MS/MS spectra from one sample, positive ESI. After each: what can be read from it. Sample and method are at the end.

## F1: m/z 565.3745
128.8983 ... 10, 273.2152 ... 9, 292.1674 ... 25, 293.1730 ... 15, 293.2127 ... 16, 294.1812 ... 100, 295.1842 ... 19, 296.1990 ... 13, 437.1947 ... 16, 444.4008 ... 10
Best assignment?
Tentative composition C36H50N2NaO2+. This ion alone may not settle the call. It comes off at 3.7 min.

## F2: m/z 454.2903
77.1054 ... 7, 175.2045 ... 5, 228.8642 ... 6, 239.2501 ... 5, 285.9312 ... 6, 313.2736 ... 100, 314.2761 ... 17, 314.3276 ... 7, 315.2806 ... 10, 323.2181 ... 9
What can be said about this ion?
Tentative composition C21H45NO7P+. Class: Glycerophospholipids. Confidence 0.84. It comes off at 4.7 min.
Fragment ions: 313.2736: C19H37O3+

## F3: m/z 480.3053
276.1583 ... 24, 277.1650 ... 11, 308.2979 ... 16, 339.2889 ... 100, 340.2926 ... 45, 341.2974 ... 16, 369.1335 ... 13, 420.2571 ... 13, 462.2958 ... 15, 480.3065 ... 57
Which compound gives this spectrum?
Likely the lipid LPE 18:1 (C23H46NO7P, [M+H]+). It comes off at 5.4 min.

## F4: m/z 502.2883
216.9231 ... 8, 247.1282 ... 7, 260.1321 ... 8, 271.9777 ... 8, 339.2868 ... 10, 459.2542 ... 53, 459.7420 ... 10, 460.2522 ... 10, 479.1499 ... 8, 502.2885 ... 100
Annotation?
Tentative composition C23H46NNaO7P+. A better scan would help confirm this. It comes off at 5.4 min.

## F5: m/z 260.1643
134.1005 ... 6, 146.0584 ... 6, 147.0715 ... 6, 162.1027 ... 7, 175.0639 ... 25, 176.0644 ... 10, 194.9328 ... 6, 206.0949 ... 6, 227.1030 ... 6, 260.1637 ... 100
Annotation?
Tentative composition C16H22NO2+. It comes off at 5.7 min.

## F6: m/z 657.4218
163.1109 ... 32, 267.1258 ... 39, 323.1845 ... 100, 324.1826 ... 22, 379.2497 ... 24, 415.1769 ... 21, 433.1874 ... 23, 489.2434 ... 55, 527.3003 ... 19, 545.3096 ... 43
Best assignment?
Tentative composition C31H57N6O9+. This spectrum alone may not be enough to confirm it. Confidence 0.71. It comes off at 8.0 min.
Fragment ions: 163.1109: C11H15O+ | 267.1258: C17H17NO2+• | 323.1845: C18H27O5+ | 324.1826: C18H22N5O+ | 379.2497: C22H35O5+ | 489.2434: C20H35N5O9+• | 527.3003: C29H41N3O6+• | 545.3096: C29H43N3O7+•

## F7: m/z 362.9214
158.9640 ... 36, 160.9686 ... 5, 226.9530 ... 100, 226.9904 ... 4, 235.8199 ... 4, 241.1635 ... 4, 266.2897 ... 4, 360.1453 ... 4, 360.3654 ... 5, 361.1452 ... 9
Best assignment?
Likely inorganic or metal-containing ion. Confidence 0.80. It comes off at 11.8 min.

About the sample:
Sample origin: Pseudomonas
Mass spectrometer: maXis
Preparation in this study: Bacterial cultures extracted with ethyl acetate or methanol; LC-MS on a maXis qTOF.
Extract: ethyl acetate
Project: Pseudomonas Isolates HumanLung CF
MassIVE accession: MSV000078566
